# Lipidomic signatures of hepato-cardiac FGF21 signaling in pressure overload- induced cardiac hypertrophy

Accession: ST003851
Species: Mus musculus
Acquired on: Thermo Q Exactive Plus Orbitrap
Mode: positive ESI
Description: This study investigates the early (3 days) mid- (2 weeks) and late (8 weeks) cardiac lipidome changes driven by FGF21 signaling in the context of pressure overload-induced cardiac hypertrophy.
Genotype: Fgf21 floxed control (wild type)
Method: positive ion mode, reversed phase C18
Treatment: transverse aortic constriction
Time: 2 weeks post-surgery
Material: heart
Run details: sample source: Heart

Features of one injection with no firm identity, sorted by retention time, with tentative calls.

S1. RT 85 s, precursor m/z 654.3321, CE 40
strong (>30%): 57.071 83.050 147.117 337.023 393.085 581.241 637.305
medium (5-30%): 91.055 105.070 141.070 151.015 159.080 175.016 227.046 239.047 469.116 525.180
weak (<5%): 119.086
[M+NH4]+ of C33H50O8P2; best candidate, uncertain: CC(C)(C)c1ccc(OP2(=O)OCC3(CO2)COP(=O)(Oc2ccc(C(C)(C)C)cc2C(C)(C)C)OC3)c(C(C)(C)C)c1.
Peak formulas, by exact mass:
m/z 637.305 C33H51O8P2+
m/z 581.241 C29H43O8P2+
m/z 525.180 C25H35O8P2+
m/z 227.046 C10H12O4P+
m/z 175.016 C6H8O4P+
m/z 159.080 C11H11O+
m/z 151.015 C4H8O4P+
m/z 147.117 C11H15+
m/z 141.070 C11H9+
m/z 119.086 C9H11+
m/z 105.070 C8H9+
m/z 91.055 C7H7+
m/z 83.050 C5H7O+
m/z 57.071 C4H9+
Ranked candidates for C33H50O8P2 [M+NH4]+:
CC(C)(C)c1ccc(OP2(=O)OCC3(CO2)COP(=O)(Oc2ccc(C(C)(C)C)cc2C(C)(C)C)OC3)c(C(C)(C)C)c1: 0.51
other: 0.49

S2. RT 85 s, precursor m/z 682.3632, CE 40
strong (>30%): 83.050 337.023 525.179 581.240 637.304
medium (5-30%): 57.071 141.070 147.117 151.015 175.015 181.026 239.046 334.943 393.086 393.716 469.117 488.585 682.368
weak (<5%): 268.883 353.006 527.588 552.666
Low-mass fragments fit 147.117 C11H15+, 141.070 C11H9+, 83.050 C5H7O+, 57.071 C4H9+. Formula: undetermined. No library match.

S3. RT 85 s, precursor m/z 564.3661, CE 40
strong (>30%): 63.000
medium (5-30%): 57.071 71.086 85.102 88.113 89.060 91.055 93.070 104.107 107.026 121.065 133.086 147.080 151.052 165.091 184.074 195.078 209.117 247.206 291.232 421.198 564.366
[M+NH4]+ of C29H51ClO7, probably CCCCCCCCCc1ccc(OCCOCCOCCOCCOCCOCCOCCCl)cc1.
Peak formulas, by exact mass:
m/z 564.366 C29H55ClNO7+ (precursor)
m/z 421.198 C20H34ClO7+ (*c1ccc(OCCOCCOCCOCCOCCOCCOCCCl)cc1)
m/z 291.232 C19H31O2+ (*CCOCCOc1ccc(CCCCCCCCC)cc1)
m/z 247.206 C17H27O+ (*CCOc1ccc(CCCCCCCCC)cc1)
m/z 209.117 C12H17O3+
m/z 195.078 C8H16ClO3+ (*CCOCCOCCOCCCl)
m/z 165.091 C10H13O2+
m/z 151.052 C6H12ClO2+ (*CCOCCOCCCl)
m/z 147.080 C10H11O+
m/z 121.065 C8H9O+
m/z 107.026 C4H8ClO+ (*CCOCCCl)
m/z 93.070 C7H9+
m/z 91.055 C7H7+ benzyl/tropylium
m/z 85.102 C6H13+ (*CCCCCC)
m/z 71.086 C5H11+ (*CCCCC)
m/z 63.000 C2H4Cl+
m/z 57.071 C4H9+ (*CCCC)
Ranked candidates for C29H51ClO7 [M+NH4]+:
CCCCCCCCCc1ccc(OCCOCCOCCOCCOCCOCCOCCCl)cc1: 0.75
other: 0.25

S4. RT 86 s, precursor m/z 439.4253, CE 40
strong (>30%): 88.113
Best ion formula, uncertain: C27H55N2O2+.
Peak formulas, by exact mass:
m/z 88.113 C5H14N+

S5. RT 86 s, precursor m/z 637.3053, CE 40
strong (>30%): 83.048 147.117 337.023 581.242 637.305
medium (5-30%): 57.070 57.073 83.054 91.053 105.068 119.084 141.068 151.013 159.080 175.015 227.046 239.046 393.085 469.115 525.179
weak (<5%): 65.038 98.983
Best ion formula, uncertain: C33H51O8P2+.
Peak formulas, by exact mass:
m/z 637.305 C33H51O8P2+ (precursor)
m/z 581.242 C29H43O8P2+
m/z 525.179 C25H35O8P2+
m/z 393.085 C15H23O8P2+
m/z 227.046 C10H12O4P+
m/z 175.015 C6H8O4P+
m/z 159.080 C11H11O+
m/z 147.117 C11H15+
m/z 141.068 C4H14O3P+
m/z 65.038 C5H5+
m/z 57.070 C4H9+

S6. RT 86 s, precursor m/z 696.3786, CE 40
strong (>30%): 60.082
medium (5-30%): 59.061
Low-mass fragments fit 60.082 C3H10N+, 59.061 C2H7N2+. Formula: undetermined. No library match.

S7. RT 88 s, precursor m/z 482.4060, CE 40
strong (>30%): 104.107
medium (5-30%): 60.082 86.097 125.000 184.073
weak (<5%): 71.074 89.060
Best ion formula, uncertain: C25H56NO7+. The spectrum may be mixed.

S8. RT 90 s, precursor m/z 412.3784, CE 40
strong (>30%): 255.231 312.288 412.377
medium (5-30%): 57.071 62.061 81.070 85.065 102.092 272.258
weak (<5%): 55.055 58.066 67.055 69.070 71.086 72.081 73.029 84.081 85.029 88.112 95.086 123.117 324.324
Best ion formula, uncertain: C25H50NO3+.
Peak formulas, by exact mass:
m/z 412.377 C25H50NO3+ (precursor)
m/z 272.258 C16H34NO2+
m/z 255.231 C16H31O2+
m/z 123.117 C9H15+
m/z 102.092 C5H12NO+
m/z 95.086 C7H11+
m/z 88.112 C5H14N+
m/z 85.065 C5H9O+
m/z 85.029 C4H5O2+
m/z 84.081 C5H10N+
m/z 81.070 C6H9+
m/z 73.029 C3H5O2+
m/z 72.081 C4H10N+
m/z 71.086 C5H11+
m/z 69.070 C5H9+
m/z 67.055 C5H7+
m/z 62.061 C2H8NO+
m/z 58.066 C3H8N+
m/z 57.071 C4H9+
m/z 55.055 C4H7+

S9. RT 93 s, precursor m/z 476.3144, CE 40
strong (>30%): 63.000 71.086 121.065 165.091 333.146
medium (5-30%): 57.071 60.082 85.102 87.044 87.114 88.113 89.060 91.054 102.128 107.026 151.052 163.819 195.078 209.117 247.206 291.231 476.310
Low-mass fragments fit 102.128 C6H16N+, 91.054 C7H7+, 89.060 C4H9O2+, 88.113 C5H14N+, 87.044 C4H7O2+, 85.102 C6H13+, 71.086 C5H11+, 60.082 C3H10N+, 57.071 C4H9+. Tentative formulas, best first: C24H47NO6P+ (score 0.35, explains 94%). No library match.

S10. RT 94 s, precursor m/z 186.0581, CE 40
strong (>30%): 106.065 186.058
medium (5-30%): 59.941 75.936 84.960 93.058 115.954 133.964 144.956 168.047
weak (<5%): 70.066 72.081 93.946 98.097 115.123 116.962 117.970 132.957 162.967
Best ion formula, uncertain: C8H12NO2S+. This spectrum alone may not be enough to confirm it.

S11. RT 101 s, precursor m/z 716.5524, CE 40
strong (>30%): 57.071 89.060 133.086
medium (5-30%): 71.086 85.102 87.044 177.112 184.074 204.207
[M+NH4]+ of C36H74O12; a weak lead is CCCCCCCCCCCCCCOCCOCCOCCOCCOCCOCCOCCOCCOCCOCCOCCO or something close to it. Class: Organooxygen compounds.
Peak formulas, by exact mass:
m/z 177.112 C8H17O4+
m/z 133.086 C6H13O3+
m/z 89.060 C4H9O2+
m/z 87.044 C4H7O2+
m/z 85.102 C6H13+
m/z 71.086 C5H11+
m/z 57.071 C4H9+
Ranked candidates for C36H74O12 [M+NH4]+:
CCCCCCCCCCCCCCOCCOCCOCCOCCOCCOCCOCCOCCOCCOCCOCCO: 0.56
other: 0.44

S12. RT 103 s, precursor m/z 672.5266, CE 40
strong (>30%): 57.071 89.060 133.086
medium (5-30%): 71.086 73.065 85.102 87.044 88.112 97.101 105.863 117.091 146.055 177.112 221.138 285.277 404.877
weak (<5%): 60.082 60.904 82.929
[M+NH4]+ of C34H70O11; a weak lead is CCCCCCCCCCCCCCOCCOCCOCCOCCOCCOCCOCCOCCOCCOCCO or something close to it. Class: Organooxygen compounds.
Peak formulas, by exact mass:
m/z 221.138 C10H21O5+
m/z 177.112 C8H17O4+
m/z 133.086 C6H13O3+
m/z 117.091 C6H13O2+
m/z 97.101 C7H13+
m/z 89.060 C4H9O2+
m/z 87.044 C4H7O2+
m/z 85.102 C6H13+
m/z 73.065 C4H9O+
m/z 71.086 C5H11+
m/z 57.071 C4H9+
Ranked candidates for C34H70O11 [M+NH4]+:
CCCCCCCCCCCCCCOCCOCCOCCOCCOCCOCCOCCOCCOCCOCCO: 0.59
other: 0.41

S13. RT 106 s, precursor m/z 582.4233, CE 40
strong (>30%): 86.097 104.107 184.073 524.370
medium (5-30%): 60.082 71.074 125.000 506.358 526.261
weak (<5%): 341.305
Low-mass fragments fit 104.107 C5H14NO+, 86.097 C5H12N+, 60.082 C3H10N+. Formula: undetermined. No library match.

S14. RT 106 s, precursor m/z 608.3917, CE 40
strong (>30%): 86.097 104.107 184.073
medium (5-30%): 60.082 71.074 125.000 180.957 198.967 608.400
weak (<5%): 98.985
A weak lead: PC 22:1;O, C30H58NO9P, [M+H]+.
Peak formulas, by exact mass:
m/z 608.400 C30H59NO9P+ (precursor)
m/z 125.000 C2H6O4P+
m/z 104.107 C5H14NO+
m/z 98.985 H4O4P+
m/z 86.097 C5H12N+
m/z 60.082 C3H10N+

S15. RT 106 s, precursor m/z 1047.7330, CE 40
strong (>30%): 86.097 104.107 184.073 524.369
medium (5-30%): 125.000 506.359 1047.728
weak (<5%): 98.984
The ion is C52H109N2O14P2+.
Peak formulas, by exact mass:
m/z 1047.728 C52H109N2O14P2+ (precursor)
m/z 125.000 C2H6O4P+
m/z 104.107 C5H14NO+
m/z 98.984 H4O4P+
m/z 86.097 C5H12N+

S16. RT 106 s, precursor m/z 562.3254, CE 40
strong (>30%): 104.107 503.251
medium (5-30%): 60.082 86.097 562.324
A weak lead: LPC 18:0, C26H54NO7P, [M+K]+.
Peak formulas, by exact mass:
m/z 562.324 C26H54KNO7P+ (precursor)
m/z 104.107 C5H14NO+
m/z 86.097 C5H12N+
m/z 60.082 C3H10N+

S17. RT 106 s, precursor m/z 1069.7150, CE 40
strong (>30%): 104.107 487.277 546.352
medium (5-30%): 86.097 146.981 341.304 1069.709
The ion is C52H108N2NaO14P2+. Class: Glycerophospholipids.
Peak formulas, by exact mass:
m/z 1069.709 C52H108N2NaO14P2+ (precursor)
m/z 341.304 C21H41O3+
m/z 104.107 C5H14NO+
m/z 86.097 C5H12N+

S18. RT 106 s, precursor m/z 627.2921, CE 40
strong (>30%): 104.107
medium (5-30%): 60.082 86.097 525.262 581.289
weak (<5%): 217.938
Low-mass fragments fit 104.107 C5H14NO+, 86.097 C5H12N+, 60.082 C3H10N+. Formula: undetermined. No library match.

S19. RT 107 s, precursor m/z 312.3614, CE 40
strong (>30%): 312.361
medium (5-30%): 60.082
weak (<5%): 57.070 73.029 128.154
[M]+ of C21H46N; a weak lead is trimethyl(octadecyl)azanium, CCCCCCCCCCCCCCCCCC[N+](C)(C)C or something close to it. Class: Organonitrogen compounds.
Peak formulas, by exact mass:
m/z 312.361 C21H46N+ (precursor)
m/z 60.082 C3H10N+
m/z 57.070 C4H9+
Ranked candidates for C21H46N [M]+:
trimethyl(octadecyl)azanium, CCCCCCCCCCCCCCCCCC[N+](C)(C)C: 0.69
other: 0.31

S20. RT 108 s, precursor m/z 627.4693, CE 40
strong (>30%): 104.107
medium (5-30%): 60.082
Low-mass fragments fit 104.107 C5H14NO+, 60.082 C3H10N+. Formula: undetermined. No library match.

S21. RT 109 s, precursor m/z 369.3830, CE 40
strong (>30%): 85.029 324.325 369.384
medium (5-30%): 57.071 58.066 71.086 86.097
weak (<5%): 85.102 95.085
[M+H]+ of C23H48N2O; a weak lead is Stearamidopropyl dimethylamine, CCCCCCCCCCCCCCCCCC(=O)NCCCN(C)C or something close to it.
Peak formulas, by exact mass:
m/z 369.384 C23H49N2O+ (precursor)
m/z 324.325 C21H42NO+
m/z 95.085 C7H11+
m/z 86.097 C5H12N+
m/z 85.102 C6H13+
m/z 71.086 C5H11+
m/z 58.066 C3H8N+
m/z 57.071 C4H9+
Ranked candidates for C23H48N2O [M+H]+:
Stearamidopropyl dimethylamine, CCCCCCCCCCCCCCCCCC(=O)NCCCN(C)C: 0.52
other: 0.48

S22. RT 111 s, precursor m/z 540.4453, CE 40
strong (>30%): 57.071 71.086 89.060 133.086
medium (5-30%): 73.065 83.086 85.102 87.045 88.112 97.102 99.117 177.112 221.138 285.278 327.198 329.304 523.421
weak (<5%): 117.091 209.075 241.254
[M+NH4]+ of C28H58O8; a weak lead is CCCCCCCCCCCCCCOCCOCCOCCOCCOCCOCCOCCO or something close to it. Class: Organooxygen compounds.
Peak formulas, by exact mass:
m/z 523.421 C28H59O8+
m/z 241.254 C16H33O+
m/z 117.091 C6H13O2+
m/z 99.117 C7H15+
m/z 97.102 C7H13+
m/z 87.045 C4H7O2+
m/z 85.102 C6H13+
m/z 83.086 C6H11+
m/z 73.065 C4H9O+
m/z 71.086 C5H11+
m/z 57.071 C4H9+
Ranked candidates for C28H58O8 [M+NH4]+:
CCCCCCCCCCCCCCOCCOCCOCCOCCOCCOCCOCCO: 0.52
other: 0.48
